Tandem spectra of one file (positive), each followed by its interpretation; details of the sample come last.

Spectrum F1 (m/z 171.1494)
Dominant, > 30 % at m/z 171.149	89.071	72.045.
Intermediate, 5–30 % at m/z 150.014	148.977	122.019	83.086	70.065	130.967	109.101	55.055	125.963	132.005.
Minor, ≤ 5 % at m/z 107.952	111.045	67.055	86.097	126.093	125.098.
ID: [M+H]+ of C9H18N2O; best candidate, uncertain: 3-Cyclohexyl-1,1-dimethylurea, CN(C)C(=O)NC1CCCCC1. Confidence 0.61. Retention time: 147 s.
Fragment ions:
- 171.149 = precursor
- 109.101 = C8H13+
- 89.071 = C3H9N2O+
- 86.097 = C5H12N+
- 83.086 = C6H11+
- 72.045 = C3H6NO+
- 70.065 = C4H8N+
- 67.055 = C5H7+
- 55.055 = C4H7+
Possible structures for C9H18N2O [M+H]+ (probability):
- 3-Cyclohexyl-1,1-dimethylurea, CN(C)C(=O)NC1CCCCC1 (0.61)
- other (0.39)

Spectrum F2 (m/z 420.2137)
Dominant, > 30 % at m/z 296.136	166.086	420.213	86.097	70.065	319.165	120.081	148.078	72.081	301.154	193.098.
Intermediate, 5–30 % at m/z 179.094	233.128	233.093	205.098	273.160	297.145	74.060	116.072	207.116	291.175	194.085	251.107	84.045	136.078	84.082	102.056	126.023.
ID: Small ions: 120.081 C8H10N+, 102.056 C4H8NO2+, 86.097 C5H12N+, 84.082 C5H10N+, 84.045 C4H6NO+, 74.060 C3H8NO+, 72.081 C4H10N+, 70.065 C4H8N+. Candidate ion formulas, none certain: C21H30N3O6+ (score 0.16, explains 91%). Retention time: 152 s.

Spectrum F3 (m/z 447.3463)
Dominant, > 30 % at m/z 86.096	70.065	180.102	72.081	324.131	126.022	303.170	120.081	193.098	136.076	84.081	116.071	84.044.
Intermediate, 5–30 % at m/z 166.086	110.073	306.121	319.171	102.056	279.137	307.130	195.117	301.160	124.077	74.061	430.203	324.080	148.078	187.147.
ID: Small ions: 120.081 C8H10N+, 116.071 C5H10NO2+, 102.056 C4H8NO2+, 86.096 C5H12N+, 84.081 C5H10N+, 84.044 C4H6NO+, 74.061 C3H8NO+, 72.081 C4H10N+, 70.065 C4H8N+. Retention time: 149 s.

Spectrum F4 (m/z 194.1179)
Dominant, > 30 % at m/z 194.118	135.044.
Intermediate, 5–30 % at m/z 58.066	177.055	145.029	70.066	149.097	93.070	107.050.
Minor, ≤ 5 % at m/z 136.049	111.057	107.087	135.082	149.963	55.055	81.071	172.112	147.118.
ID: Tentative composition C11H16NO2+. Confidence 0.79. Retention time: 151 s.
Fragment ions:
- 194.118 = precursor
- 149.097 = C10H13O+
- 135.044 = C8H7O2+
- 107.087 = C8H11+
- 107.050 = C7H7O+
- 93.070 = C7H9+
- 81.071 = C6H9+
- 70.066 = C4H8N+
- 58.066 = C3H8N+
- 55.055 = C4H7+
Possible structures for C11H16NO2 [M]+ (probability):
- (4-carboxyphenyl)methyl-trimethylazanium, C[N+](C)(C)Cc1ccc(C(=O)O)cc1 (0.16)
- other (0.84)

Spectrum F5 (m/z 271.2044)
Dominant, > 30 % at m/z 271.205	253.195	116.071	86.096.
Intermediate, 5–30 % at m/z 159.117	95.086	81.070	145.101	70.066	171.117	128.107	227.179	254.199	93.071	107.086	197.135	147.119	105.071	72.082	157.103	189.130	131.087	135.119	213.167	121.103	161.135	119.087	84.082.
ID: Losses from the precursor: H2O to 253.195. Small ions: 171.117 C13H15+, 159.117 C12H15+, 145.101 C11H13+, 107.086 C8H11+, 105.071 C8H9+, 95.086 C7H11+, 93.071 C7H9+, 84.082 C5H10N+, 81.070 C6H9+, 72.082 C4H10N+, 70.066 C4H8N+. Retention time: 148 s.

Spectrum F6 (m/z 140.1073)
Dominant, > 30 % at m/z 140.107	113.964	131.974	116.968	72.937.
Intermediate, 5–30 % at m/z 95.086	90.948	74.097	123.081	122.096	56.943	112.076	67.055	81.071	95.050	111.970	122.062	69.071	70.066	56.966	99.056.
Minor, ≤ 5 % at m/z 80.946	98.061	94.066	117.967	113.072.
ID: Tentative composition C8H14NO+. Retention time: 153 s.

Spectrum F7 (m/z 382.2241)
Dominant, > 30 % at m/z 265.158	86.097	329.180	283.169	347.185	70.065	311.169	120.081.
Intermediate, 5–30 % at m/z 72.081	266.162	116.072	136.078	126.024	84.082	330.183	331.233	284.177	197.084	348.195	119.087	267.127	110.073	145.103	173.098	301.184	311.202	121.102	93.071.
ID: Tentative composition C20H32NO6+. A better scan would help confirm this. Confidence 0.88. Retention time: 148 s.
Fragment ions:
- 347.185 = C20H27O5+
- 283.169 = C19H23O2+
- 265.158 = C19H21O+
- 121.102 = C9H13+
- 93.071 = C7H9+

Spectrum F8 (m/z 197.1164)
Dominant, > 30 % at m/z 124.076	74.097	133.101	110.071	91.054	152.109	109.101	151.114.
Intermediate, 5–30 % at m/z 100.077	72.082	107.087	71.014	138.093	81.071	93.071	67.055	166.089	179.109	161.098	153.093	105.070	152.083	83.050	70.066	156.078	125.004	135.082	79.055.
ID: Losses from the precursor: CH2O2 + H2O to 133.101. Small ions: 133.101 C10H13+, 109.101 C8H13+, 105.070 C8H9+, 93.071 C7H9+, 91.054 C7H7+, 83.050 C5H7O+, 81.071 C6H9+, 79.055 C6H7+, 74.097 C4H12N+, 72.082 C4H10N+, 71.014 C3H3O2+, 67.055 C5H7+. Retention time: 154 s.

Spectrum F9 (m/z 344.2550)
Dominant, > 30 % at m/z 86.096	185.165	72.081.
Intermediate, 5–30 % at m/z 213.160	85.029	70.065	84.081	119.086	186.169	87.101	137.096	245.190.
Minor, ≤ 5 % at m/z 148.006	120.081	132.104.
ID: Tentatively Val-Leu-Ile, CCC(C)C(NC(=O)C(CC(C)C)NC(=O)C(N)C(C)C)C(=O)O or a related isomer (C17H33N3O4, [M+H]+). Class: Polypeptides. Confidence 0.51. Retention time: 150 s.
Fragment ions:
- 213.160 = C11H21N2O2+
- 185.165 = C10H21N2O+
- 137.096 = C9H13O+
- 120.081 = C8H10N+
- 119.086 = C9H11+
- 86.096 = C5H12N+
- 85.029 = C4H5O2+
- 84.081 = C5H10N+
- 72.081 = C4H10N+
- 70.065 = C4H8N+
Possible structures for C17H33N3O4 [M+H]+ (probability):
- Val-Ile-Ile, CCC(C)C(NC(=O)C(NC(=O)C(N)C(C)C)C(C)CC)C(=O)O (0.06)
- Val-Ile-Leu, CCC(C)C(NC(=O)C(N)C(C)C)C(=O)NC(CC(C)C)C(=O)O (0.04)
- Val-Leu-Ile, CCC(C)C(NC(=O)C(CC(C)C)NC(=O)C(N)C(C)C)C(=O)O (0.03)
- other (0.87)

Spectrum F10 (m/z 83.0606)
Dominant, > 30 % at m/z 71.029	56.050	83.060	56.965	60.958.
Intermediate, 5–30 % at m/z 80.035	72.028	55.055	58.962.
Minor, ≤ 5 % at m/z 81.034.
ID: Ion formula C4H7N2+; adduct and structure open. A better scan would help confirm this. Much of the strong signal is not assigned to this ion. Retention time: 153 s.

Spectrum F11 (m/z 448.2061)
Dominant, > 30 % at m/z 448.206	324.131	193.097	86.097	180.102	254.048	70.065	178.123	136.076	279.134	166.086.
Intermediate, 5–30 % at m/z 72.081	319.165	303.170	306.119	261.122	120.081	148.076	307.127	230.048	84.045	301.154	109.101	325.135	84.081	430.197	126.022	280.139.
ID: Tentative composition C20H31N3NaO7+. Another ion of the same compound would help confirm this. Confidence 0.51. Retention time: 152 s.
Fragment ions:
- 448.206 = precursor
- 430.197 = C20H29N3NaO6+
- 180.102 = C10H14NO2+
- 178.123 = C11H16NO+
- 166.086 = C9H12NO2+
- 148.076 = C9H10NO+
- 136.076 = C8H10NO+
- 120.081 = C8H10N+
- 109.101 = C8H13+
- 86.097 = C5H12N+
- 84.081 = C5H10N+
- 84.045 = C4H6NO+
- 72.081 = C4H10N+
- 70.065 = C4H8N+

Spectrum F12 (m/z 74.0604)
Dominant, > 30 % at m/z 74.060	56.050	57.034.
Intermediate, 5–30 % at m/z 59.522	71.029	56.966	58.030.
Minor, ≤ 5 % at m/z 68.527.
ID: Likely formula C3H7NO ([M+H]+, ion C3H8NO+). Confidence 0.98. Retention time: 152 s.
Fragment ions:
- 74.060 = precursor
- 58.030 = C2H4NO+
- 57.034 = C3H5O+
- 56.050 = C3H6N+
Possible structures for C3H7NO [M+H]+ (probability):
- Aminoacetone, CC(=O)CN (0.26)
- Propanamide, CCC(N)=O (0.04)
- 3-Aminopropanal, NCCC=O (0.03)
- other (0.67)

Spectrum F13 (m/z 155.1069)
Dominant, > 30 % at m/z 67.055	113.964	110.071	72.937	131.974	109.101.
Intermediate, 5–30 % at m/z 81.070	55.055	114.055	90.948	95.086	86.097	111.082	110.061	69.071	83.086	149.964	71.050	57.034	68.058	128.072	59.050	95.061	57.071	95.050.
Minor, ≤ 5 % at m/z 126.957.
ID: Losses from the precursor: CH2O2 to 109.101, C2H4O2 to 95.086. Small ions: 111.082 C7H11O+, 110.061 C6H8NO+, 109.101 C8H13+, 95.086 C7H11+, 95.061 C5H7N2+, 86.097 C5H12N+, 83.086 C6H11+, 81.070 C6H9+, 71.050 C4H7O+, 69.071 C5H9+, 67.055 C5H7+, 59.050 C3H7O+, 57.071 C4H9+, 57.034 C3H5O+, 55.055 C4H7+. Retention time: 153 s.

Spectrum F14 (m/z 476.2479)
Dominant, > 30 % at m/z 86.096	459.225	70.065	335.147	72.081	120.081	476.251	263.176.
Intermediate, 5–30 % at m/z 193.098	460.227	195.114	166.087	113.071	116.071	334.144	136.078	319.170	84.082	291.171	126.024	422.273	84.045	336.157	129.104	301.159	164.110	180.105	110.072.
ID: Small ions: 120.081 C8H10N+, 116.071 C5H10NO2+, 113.071 C5H9N2O+, 86.096 C5H12N+, 84.082 C5H10N+, 84.045 C4H6NO+, 72.081 C4H10N+, 70.065 C4H8N+. Retention time: 148 s.

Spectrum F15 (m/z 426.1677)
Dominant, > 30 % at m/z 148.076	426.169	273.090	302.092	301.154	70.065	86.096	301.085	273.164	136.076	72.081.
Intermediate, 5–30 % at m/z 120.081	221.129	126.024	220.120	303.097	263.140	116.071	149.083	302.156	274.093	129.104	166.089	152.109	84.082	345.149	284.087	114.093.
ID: Small ions: 120.081 C8H10N+, 116.071 C5H10NO2+, 86.096 C5H12N+, 84.082 C5H10N+, 72.081 C4H10N+, 70.065 C4H8N+. Retention time: 150 s.

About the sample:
Sample origin: Mus musculus
Acquired on: Q-Exactive
Preparation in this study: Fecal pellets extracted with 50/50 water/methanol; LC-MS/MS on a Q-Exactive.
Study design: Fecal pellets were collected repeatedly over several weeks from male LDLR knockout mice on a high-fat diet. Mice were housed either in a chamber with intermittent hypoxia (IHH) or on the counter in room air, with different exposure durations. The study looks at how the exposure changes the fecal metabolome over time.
Setting: On counter
Material: feces
Extract: 50/50 water/methanol
Time: collection 10
Medium: high-fat diet
Genotype: LDLR knockout
Latitude and longitude as deposited: 32.84 N, 117.26 W
Treatment: room air control
Dose: 8 weeks
Cage: 4
Study: Mouse Fecal Metabolites
Tags: Mouse, Fecal, Feces
